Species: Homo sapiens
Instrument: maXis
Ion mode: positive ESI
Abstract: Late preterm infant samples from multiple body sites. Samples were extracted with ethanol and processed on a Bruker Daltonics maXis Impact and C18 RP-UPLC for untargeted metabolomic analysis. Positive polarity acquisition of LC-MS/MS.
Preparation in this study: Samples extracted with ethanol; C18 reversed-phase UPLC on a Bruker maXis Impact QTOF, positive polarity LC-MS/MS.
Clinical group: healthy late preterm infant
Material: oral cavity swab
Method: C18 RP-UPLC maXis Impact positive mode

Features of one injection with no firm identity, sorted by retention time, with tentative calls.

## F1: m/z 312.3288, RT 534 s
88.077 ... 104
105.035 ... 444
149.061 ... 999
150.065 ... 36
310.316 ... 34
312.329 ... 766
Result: The ion is C20H42NO+. A better scan would help confirm this.

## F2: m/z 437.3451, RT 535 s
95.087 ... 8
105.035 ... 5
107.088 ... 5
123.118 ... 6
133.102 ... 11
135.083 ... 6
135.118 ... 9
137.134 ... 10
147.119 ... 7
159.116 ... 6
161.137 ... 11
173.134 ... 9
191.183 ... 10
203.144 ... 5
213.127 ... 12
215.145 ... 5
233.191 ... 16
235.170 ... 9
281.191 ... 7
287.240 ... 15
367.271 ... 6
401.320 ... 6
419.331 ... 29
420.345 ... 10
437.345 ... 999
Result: The ion is C30H45O2+. A better scan would help confirm this. (p = 0.97).
Candidates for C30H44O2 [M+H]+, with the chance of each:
  CC1CCC2(C)CCC3(C)C(=CC(=O)C4C5(C)C=CC(=O)C(C)(C)C5CCC43C)C2C1C (in silico): 0.09
  CC1(C)CCC2(C)CCC3(C)C(=CC(=O)C4C5(C)C=CC(=O)C(C)(C)C5CCC43C)C2C1 (in silico): 0.08
  other: 0.83

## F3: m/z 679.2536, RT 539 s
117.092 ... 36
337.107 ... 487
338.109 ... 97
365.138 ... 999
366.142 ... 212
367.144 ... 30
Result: Formula candidates: C40H39O10+ (score 0.16, explains 97%).

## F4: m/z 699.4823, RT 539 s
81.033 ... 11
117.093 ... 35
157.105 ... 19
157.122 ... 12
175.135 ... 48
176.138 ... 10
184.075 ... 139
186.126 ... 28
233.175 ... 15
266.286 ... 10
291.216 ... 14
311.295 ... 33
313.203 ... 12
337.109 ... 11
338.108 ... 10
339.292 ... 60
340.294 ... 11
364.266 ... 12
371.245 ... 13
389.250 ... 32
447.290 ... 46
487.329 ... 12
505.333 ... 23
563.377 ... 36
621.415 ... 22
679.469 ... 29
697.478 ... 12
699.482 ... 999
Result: Tentative composition C38H69NO8P+. The selected precursor is its M+1 isotope peak. (p = 0.51)

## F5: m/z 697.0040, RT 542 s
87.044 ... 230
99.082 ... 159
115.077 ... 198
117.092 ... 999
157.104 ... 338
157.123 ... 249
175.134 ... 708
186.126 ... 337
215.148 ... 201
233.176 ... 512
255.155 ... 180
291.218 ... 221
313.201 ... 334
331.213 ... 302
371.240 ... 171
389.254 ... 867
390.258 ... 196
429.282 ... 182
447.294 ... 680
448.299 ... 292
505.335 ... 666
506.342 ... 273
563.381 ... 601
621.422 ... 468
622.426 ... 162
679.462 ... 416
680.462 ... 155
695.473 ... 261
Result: Low-mass fragments fit 115.077 C6H11O2+, 99.082 C6H11O+, 87.044 C4H7O2+.

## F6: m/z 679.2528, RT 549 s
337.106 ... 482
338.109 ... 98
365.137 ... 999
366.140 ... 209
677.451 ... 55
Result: Formula candidates: C40H39O10+ (score 0.16, explains 87%); C29H43O18+ (score 0.09, explains 87%).

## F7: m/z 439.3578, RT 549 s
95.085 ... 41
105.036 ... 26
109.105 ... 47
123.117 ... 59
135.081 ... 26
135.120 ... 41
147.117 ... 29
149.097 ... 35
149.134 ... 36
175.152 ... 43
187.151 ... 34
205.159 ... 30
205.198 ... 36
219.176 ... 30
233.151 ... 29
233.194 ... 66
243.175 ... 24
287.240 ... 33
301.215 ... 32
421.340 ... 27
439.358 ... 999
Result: Likely formula C30H46O2 ([M+H]+, ion C30H47O2+). (p = 0.72).
Candidates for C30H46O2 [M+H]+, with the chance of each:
  CC1CCC2(C)CCC3(C)C(=CC(=O)C4C5(C)CCC(=O)C(C)(C)C5CCC43C)C2C1C: 0.23
  Olean-12-ene-3,11-dione, CC1(C)CCC2(C)CCC3(C)C(=CC(=O)C4C5(C)CCC(=O)C(C)(C)C5CCC43C)C2C1: 0.22
  CC(C)C1CCC2(C)CCC3(C)C(=CCC4C5(C)CCC(=O)C(C)(C=O)C5CCC43C)C12: 0.06
  other: 0.49

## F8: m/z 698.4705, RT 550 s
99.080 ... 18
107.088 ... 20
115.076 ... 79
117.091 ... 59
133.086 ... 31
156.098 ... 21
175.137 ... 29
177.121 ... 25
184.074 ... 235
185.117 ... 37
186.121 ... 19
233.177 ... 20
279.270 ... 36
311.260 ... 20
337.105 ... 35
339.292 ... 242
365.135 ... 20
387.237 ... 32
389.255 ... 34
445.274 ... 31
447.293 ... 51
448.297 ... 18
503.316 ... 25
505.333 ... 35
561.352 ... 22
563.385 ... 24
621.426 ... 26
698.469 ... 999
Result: Tentatively the lipid PC 30:4 (C38H68NO8P, [M+H]+). A better scan would help confirm this. (p = 0.67)

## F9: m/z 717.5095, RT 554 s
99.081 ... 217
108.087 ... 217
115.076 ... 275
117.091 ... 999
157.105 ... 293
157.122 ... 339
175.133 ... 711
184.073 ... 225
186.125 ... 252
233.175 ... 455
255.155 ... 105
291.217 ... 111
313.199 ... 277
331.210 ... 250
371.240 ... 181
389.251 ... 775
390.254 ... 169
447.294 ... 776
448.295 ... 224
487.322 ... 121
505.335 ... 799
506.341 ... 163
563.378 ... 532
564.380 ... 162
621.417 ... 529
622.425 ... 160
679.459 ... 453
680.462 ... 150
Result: Formula candidates: C46H69O6+ (score 0.16, explains 87%).

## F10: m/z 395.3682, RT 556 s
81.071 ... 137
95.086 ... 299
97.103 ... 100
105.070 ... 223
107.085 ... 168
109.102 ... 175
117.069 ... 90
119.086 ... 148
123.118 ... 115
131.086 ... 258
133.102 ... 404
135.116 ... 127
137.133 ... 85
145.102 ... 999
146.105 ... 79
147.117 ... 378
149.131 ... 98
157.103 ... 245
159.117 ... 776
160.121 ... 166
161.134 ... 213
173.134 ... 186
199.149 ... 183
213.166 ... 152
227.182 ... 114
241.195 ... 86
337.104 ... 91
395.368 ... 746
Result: Tentative composition C29H47+. (p = 0.88).
Candidates, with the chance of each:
  Ikshusterol, CCC(CCC(C)C1CCC2C3C(O)C=C4CC(O)CCC4(C)C3CCC12C)C(C)C as [M+H-2H2O]+: 0.19
  Stigmast-4-ene-3,6-diol, CCC(CCC(C)C1CCC2C3CC(O)C4=CC(O)CCC4(C)C3CCC12C)C(C)C as [M+H-2H2O]+: 0.04
  CCC(CCC(C)C1CCC2C3C=CC4=CC=CCC4(C)C3CCC12C)C(C)C as [M+H]+: 0.04
  other: 0.73

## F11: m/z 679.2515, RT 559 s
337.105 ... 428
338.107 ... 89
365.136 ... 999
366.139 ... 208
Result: Formula candidates: C40H39O10+ (score 0.12, explains 97%).

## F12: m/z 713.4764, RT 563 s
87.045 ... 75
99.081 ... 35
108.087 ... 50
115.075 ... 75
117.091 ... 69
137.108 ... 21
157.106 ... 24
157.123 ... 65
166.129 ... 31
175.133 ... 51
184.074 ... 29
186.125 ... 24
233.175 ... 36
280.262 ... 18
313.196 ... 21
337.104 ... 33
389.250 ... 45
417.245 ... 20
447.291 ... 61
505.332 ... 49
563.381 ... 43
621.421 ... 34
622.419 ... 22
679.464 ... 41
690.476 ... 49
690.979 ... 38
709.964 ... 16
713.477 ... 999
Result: Losses from the precursor: C3H9NO2 to 622.419. Low-mass fragments fit 87.045 C4H7O2+.

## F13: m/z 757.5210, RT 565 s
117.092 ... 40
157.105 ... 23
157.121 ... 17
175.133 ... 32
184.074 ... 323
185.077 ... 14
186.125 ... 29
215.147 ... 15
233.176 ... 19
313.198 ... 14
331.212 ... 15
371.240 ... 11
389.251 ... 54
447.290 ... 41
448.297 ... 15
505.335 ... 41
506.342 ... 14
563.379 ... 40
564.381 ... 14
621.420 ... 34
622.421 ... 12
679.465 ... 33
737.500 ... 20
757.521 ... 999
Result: Tentative composition C42H75N2NaO6P+. Another ion of the same compound would help confirm this. (p = 0.80)

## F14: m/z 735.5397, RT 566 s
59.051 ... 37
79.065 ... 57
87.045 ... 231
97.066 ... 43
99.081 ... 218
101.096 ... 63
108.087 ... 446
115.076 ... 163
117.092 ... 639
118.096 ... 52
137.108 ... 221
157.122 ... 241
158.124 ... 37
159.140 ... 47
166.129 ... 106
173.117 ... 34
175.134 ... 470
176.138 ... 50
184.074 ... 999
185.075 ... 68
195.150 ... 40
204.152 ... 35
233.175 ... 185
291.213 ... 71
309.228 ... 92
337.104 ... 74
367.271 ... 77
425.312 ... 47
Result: Tentative composition C42H76N2O6P+. A better scan would help confirm this. (p = 0.77)

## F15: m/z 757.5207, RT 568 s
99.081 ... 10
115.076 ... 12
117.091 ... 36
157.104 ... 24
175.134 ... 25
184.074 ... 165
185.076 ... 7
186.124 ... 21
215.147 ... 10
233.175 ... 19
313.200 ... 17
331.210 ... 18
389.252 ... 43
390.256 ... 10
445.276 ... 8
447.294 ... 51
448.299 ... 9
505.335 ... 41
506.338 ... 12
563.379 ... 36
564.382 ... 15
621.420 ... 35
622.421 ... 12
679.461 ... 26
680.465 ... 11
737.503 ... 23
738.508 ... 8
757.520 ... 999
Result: Tentative composition C42H75N2NaO6P+. Another ion of the same compound would help confirm this. (p = 0.77)

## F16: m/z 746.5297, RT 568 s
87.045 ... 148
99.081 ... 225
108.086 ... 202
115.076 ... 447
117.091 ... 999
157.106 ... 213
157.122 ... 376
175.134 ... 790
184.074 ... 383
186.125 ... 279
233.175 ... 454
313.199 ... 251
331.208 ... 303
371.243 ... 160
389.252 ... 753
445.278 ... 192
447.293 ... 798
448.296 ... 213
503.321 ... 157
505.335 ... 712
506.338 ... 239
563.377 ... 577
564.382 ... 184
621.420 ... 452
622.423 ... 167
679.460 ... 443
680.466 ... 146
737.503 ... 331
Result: Low-mass fragments fit 87.045 C4H7O2+. Formula candidates: C40H77NO9P+ (score 0.15, explains 92%).

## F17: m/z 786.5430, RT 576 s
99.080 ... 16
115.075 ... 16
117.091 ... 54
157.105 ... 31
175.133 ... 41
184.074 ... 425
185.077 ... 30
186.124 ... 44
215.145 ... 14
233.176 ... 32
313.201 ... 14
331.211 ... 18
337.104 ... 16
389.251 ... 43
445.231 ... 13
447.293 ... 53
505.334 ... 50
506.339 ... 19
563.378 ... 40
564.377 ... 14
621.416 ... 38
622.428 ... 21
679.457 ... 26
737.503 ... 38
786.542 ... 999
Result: Tentative composition C44H78NNaO7P+. Another ion of the same compound would help confirm this. (p = 0.76)

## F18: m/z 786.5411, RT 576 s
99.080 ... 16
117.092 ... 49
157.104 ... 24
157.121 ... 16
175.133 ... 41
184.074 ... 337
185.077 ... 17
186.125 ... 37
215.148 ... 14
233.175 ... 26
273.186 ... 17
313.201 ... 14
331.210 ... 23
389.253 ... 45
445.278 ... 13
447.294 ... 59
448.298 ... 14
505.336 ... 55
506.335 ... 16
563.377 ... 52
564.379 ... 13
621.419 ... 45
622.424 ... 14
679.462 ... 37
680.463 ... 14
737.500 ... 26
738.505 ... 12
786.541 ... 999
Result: Tentative composition C44H78NNaO7P+. Another ion of the same compound would help confirm this. (p = 0.75)

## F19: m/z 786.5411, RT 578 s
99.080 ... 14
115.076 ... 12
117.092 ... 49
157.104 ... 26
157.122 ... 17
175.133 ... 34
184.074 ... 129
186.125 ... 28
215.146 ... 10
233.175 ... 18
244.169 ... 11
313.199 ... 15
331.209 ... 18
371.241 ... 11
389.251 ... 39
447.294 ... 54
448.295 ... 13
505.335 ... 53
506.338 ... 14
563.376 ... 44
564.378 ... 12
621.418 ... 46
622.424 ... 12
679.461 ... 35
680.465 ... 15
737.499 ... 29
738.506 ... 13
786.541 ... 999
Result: Tentative composition C44H78NNaO7P+. Another ion of the same compound would help confirm this. (p = 0.78)
